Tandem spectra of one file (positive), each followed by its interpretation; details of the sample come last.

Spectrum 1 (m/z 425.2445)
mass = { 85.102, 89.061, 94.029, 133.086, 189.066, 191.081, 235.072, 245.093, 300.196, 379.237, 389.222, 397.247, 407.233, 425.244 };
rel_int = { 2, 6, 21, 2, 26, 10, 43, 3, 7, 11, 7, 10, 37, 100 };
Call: Low-mass fragments fit 94.029 C5H4NO+, 89.061 C4H9O2+. No confident formula. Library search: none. Retention time: 76.7 min.

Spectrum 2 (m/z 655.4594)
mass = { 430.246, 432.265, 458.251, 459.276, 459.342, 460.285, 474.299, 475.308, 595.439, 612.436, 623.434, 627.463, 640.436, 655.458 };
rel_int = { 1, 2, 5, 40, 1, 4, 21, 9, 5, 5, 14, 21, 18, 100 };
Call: Mass differences fit CH4O to 623.434, C2H4O2 to 595.439. No confident formula. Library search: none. Retention time: 75.4 min.

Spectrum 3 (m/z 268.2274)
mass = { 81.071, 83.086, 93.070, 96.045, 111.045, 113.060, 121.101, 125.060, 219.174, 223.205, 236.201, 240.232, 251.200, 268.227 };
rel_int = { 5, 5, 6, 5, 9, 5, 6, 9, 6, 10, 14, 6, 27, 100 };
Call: Mass differences fit NH3 to 251.200, CO to 240.232, CH4O to 236.201, CH3NO to 223.205. Low-mass fragments fit 121.101 C9H13+, 113.060 C6H9O2+, 111.045 C6H7O2+, 96.045 C5H6NO+, 93.070 C7H9+, 83.086 C6H11+, 81.071 C6H9+. No confident formula. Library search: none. Retention time: 76.6 min.

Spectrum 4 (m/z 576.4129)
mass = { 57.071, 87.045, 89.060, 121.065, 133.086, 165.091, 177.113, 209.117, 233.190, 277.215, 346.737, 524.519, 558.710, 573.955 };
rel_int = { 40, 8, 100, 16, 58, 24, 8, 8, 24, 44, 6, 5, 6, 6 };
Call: Tentatively Anapoe-X-114, CC(C)(C)CC(C)(C)c1ccc(OCCOCCOCCOCCOCCOCCOCCOCCO)cc1 (C30H54O9, [M+NH4]+). Retention time: 75.6 min.
Ranked candidates for C30H54O9 [M+NH4]+: Anapoe-X-114, CC(C)(C)CC(C)(C)c1ccc(OCCOCCOCCOCCOCCOCCOCCOCCO)cc1: 0.51; CCCCCCCCc1ccc(OCCOCCOCCOCCOCCOCCOCCOCCO)cc1: 0.11; other: 0.38

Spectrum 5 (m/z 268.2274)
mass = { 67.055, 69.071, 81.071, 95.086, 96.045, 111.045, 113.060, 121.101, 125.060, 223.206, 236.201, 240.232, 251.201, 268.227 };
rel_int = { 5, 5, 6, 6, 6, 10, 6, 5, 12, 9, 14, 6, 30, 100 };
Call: Mass differences fit NH3 to 251.201, CO to 240.232, CH4O to 236.201, CH3NO to 223.206. Low-mass fragments fit 121.101 C9H13+, 111.045 C6H7O2+, 96.045 C5H6NO+, 95.086 C7H11+, 81.071 C6H9+, 69.071 C5H9+. No confident formula. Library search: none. Retention time: 76.6 min.

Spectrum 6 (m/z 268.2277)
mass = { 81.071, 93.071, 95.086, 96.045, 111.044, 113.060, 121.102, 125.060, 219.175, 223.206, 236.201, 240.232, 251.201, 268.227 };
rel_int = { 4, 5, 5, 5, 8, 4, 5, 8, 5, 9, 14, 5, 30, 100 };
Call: Mass differences fit NH3 to 251.201, CO to 240.232, CH4O to 236.201, CH3NO to 223.206. Low-mass fragments fit 121.102 C9H13+, 113.060 C6H9O2+, 111.044 C6H7O2+, 96.045 C5H6NO+, 95.086 C7H11+, 93.071 C7H9+, 81.071 C6H9+. No confident formula. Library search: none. Retention time: 76.6 min.

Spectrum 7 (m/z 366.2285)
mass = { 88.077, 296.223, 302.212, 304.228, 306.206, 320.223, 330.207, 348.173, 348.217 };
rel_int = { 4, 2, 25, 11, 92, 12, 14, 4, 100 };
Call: Mass differences fit 2 H2O to 330.207, CH2O2 to 320.223. No confident formula. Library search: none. Retention time: 76.1 min.

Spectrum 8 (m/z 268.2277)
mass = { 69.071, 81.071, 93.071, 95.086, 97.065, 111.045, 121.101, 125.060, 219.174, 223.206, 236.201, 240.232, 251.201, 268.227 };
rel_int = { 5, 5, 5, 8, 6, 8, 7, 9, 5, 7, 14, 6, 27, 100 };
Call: Mass differences fit NH3 to 251.201, CO to 240.232, CH4O to 236.201, CH3NO to 223.206. Low-mass fragments fit 121.101 C9H13+, 111.045 C6H7O2+, 97.065 C6H9O+, 95.086 C7H11+, 93.071 C7H9+, 81.071 C6H9+, 69.071 C5H9+. No confident formula. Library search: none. Retention time: 76.7 min.

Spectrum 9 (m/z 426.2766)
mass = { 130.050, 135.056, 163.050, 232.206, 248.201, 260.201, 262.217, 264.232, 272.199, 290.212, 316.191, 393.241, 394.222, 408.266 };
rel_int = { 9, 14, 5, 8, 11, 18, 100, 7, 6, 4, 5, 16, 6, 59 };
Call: Mass differences fit H2O to 408.266. Low-mass fragments fit 130.050 C5H8NO3+. No confident formula. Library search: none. Retention time: 76.4 min.

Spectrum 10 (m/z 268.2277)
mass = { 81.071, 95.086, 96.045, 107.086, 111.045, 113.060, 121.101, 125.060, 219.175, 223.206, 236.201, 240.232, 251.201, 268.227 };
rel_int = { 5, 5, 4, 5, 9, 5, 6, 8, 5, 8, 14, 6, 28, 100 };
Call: Mass differences fit NH3 to 251.201, CO to 240.232, CH4O to 236.201, CH3NO to 223.206. Low-mass fragments fit 121.101 C9H13+, 113.060 C6H9O2+, 111.045 C6H7O2+, 107.086 C8H11+, 96.045 C5H6NO+, 95.086 C7H11+, 81.071 C6H9+. No confident formula. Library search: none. Retention time: 76.5 min.

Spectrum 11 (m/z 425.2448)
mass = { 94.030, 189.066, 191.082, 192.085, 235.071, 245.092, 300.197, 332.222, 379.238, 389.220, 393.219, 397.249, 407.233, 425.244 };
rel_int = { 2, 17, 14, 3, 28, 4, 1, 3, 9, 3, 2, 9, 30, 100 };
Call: Mass differences fit CO to 397.249. Best ion formula, uncertain: C25H33N2O4+. This scan alone may not settle the call. Retention time: 76.1 min.

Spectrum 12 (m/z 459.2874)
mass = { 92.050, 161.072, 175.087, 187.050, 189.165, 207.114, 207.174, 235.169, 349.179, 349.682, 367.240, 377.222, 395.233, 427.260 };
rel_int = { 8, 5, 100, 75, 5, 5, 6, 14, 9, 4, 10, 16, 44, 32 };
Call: Ion C26H39N2O5+, likely [M+H]+ of C26H38N2O5; structure open. Retention time: 75.8 min.

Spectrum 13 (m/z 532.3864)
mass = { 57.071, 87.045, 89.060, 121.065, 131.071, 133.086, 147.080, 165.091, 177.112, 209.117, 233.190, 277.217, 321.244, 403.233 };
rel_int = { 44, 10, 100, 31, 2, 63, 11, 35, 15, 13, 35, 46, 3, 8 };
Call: Likely CC(C)(C)CC(C)(C)c1ccc(OCCOCCOCCOCCOCCOCCOCCO)cc1 (C28H50O8, [M+NH4]+). Class: Benzene and substituted derivatives. Retention time: 75.5 min.
Ranked candidates for C28H50O8 [M+NH4]+: CC(C)(C)CC(C)(C)c1ccc(OCCOCCOCCOCCOCCOCCOCCO)cc1: 0.78; other: 0.22

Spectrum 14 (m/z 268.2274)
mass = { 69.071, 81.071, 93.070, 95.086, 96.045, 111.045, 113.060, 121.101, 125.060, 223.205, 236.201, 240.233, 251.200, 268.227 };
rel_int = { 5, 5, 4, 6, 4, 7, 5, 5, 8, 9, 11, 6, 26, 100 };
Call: Mass differences fit NH3 to 251.200, CO to 240.233, CH4O to 236.201, CH3NO to 223.205. Ion formula C16H30NO2+; adduct and structure open. Retention time: 76.7 min.

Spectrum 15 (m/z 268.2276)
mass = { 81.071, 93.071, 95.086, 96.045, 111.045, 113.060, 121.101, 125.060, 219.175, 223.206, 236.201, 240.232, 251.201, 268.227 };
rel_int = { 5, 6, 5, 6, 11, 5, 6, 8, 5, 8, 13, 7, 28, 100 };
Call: Mass differences fit NH3 to 251.201, CO to 240.232, CH4O to 236.201, CH3NO to 223.206. Ion formula C16H30NO2+; adduct and structure open. Retention time: 76.5 min.

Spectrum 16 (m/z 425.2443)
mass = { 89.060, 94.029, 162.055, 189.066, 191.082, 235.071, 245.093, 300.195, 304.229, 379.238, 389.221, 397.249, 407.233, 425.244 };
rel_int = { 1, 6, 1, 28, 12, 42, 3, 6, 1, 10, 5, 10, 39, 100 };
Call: Mass differences fit CO to 397.249. Low-mass fragments fit 94.029 C5H4NO+. No confident formula. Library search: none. Retention time: 76.7 min.

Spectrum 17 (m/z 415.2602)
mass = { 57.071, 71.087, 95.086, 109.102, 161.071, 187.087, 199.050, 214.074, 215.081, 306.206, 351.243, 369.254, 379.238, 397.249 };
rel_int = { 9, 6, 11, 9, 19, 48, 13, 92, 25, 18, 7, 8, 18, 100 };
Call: Low-mass fragments fit 109.102 C8H13+, 95.086 C7H11+, 71.087 C5H11+. No confident formula. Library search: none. Retention time: 76.6 min.

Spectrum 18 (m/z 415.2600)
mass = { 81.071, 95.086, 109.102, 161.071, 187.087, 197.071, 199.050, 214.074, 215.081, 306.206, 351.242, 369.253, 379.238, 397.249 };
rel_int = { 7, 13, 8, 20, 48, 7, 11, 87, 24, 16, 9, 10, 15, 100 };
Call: Low-mass fragments fit 109.102 C8H13+, 95.086 C7H11+, 81.071 C6H9+. Ranked ion formulas (unconfirmed): C20H41NaO5P+ (score 0.09, explains 81%). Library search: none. Retention time: 76.6 min.

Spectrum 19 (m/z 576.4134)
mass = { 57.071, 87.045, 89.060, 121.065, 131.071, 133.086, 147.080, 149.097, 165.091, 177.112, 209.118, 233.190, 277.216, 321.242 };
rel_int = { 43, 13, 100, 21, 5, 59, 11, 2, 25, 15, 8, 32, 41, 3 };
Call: Tentatively Anapoe-X-114, CC(C)(C)CC(C)(C)c1ccc(OCCOCCOCCOCCOCCOCCOCCOCCO)cc1 (C30H54O9, [M+NH4]+). Retention time: 75.6 min.
Ranked candidates for C30H54O9 [M+NH4]+: Anapoe-X-114, CC(C)(C)CC(C)(C)c1ccc(OCCOCCOCCOCCOCCOCCOCCOCCO)cc1: 0.53; CCCCCCCCc1ccc(OCCOCCOCCOCCOCCOCCOCCOCCO)cc1: 0.11; other: 0.36

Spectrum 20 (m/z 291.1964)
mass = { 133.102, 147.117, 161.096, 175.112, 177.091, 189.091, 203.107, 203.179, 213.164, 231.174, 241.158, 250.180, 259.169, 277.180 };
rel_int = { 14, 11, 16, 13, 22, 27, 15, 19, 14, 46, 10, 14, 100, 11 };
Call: Mass differences fit C2H4O2 to 231.174. Low-mass fragments fit 133.102 C10H13+. No confident formula. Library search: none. Retention time: 75.9 min.

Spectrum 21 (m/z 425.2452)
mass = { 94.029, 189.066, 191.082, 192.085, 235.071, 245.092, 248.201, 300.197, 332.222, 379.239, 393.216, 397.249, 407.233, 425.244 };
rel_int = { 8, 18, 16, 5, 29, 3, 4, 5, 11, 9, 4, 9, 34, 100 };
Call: Ion formula C25H33N2O4+; adduct and structure open. This scan alone may not settle the call. Retention time: 76.2 min.

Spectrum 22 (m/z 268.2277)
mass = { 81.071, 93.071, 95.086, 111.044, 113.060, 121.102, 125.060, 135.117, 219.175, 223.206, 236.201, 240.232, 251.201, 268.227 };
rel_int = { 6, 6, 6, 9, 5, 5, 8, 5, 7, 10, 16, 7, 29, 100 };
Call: Mass differences fit NH3 to 251.201, CH4O to 236.201, CH3NO to 223.206. Low-mass fragments fit 135.117 C10H15+, 121.102 C9H13+, 113.060 C6H9O2+, 111.044 C6H7O2+, 95.086 C7H11+, 93.071 C7H9+, 81.071 C6H9+. No confident formula. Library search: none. Retention time: 76.7 min.

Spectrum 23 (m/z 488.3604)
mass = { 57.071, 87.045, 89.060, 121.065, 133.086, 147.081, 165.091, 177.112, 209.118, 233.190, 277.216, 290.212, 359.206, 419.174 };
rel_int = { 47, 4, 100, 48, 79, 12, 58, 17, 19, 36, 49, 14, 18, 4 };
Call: Likely CC(C)(C)CC(C)(C)c1ccc(OCCOCCOCCOCCOCCOCCO)cc1 (C26H46O7, [M+NH4]+). Class: Benzene and substituted derivatives. Retention time: 75.6 min.
Ranked candidates for C26H46O7 [M+NH4]+: CC(C)(C)CC(C)(C)c1ccc(OCCOCCOCCOCCOCCOCCO)cc1: 0.77; other: 0.23

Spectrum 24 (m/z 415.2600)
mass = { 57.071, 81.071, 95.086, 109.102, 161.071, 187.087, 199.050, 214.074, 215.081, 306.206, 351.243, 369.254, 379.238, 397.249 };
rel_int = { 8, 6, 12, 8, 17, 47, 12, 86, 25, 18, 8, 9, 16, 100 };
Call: Low-mass fragments fit 109.102 C8H13+, 95.086 C7H11+, 81.071 C6H9+. No confident formula. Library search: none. Retention time: 76.6 min.

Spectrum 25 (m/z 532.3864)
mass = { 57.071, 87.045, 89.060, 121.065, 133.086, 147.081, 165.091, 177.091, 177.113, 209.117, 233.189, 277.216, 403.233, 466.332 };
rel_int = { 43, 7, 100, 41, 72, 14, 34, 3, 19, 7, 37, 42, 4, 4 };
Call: Likely CC(C)(C)CC(C)(C)c1ccc(OCCOCCOCCOCCOCCOCCOCCO)cc1 (C28H50O8, [M+NH4]+). Class: Benzene and substituted derivatives. Retention time: 75.6 min.
Ranked candidates for C28H50O8 [M+NH4]+: CC(C)(C)CC(C)(C)c1ccc(OCCOCCOCCOCCOCCOCCOCCO)cc1: 0.78; other: 0.22

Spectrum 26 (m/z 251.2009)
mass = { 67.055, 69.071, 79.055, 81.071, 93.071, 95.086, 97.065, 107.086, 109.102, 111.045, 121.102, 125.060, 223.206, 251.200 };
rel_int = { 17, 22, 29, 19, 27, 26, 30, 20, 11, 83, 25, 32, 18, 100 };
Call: Mass differences fit CO to 223.206. Low-mass fragments fit 121.102 C9H13+, 111.045 C6H7O2+, 107.086 C8H11+, 97.065 C6H9O+, 95.086 C7H11+, 93.071 C7H9+, 79.055 C6H7+, 69.071 C5H9+. Ranked ion formulas (unconfirmed): C16H27O2+ (score 0.69, explains 97%). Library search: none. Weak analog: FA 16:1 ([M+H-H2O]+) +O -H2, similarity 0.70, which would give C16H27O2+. Retention time: 76.6 min.

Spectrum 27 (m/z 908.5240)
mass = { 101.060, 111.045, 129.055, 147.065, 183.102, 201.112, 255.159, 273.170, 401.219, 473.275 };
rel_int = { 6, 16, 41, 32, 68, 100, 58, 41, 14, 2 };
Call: Low-mass fragments fit 111.045 C6H7O2+, 101.060 C5H9O2+. No confident formula. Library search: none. Retention time: 75.7 min.

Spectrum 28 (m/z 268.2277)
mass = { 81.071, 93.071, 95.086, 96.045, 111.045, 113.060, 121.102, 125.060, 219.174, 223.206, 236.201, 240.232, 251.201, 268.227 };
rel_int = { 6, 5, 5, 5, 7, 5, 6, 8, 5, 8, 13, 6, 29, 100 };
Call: Mass differences fit NH3 to 251.201, CO to 240.232, CH4O to 236.201, CH3NO to 223.206. Low-mass fragments fit 121.102 C9H13+, 113.060 C6H9O2+, 111.045 C6H7O2+, 96.045 C5H6NO+, 95.086 C7H11+, 93.071 C7H9+, 81.071 C6H9+. No confident formula. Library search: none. Retention time: 76.5 min.

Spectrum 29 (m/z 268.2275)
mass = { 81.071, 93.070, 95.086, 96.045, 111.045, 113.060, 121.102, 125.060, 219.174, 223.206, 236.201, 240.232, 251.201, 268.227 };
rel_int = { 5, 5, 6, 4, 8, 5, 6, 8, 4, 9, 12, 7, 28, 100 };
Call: Mass differences fit NH3 to 251.201, CO to 240.232, CH4O to 236.201, CH3NO to 223.206. Low-mass fragments fit 121.102 C9H13+, 113.060 C6H9O2+, 111.045 C6H7O2+, 96.045 C5H6NO+, 95.086 C7H11+, 93.070 C7H9+, 81.071 C6H9+. No confident formula. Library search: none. Retention time: 76.6 min.

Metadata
Organism: Streptomyces coelicolor
Instrument: Diones UltiMate 3000
Preparation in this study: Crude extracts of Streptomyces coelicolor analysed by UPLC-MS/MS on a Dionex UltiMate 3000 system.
Study: Streptomyces data August 2019
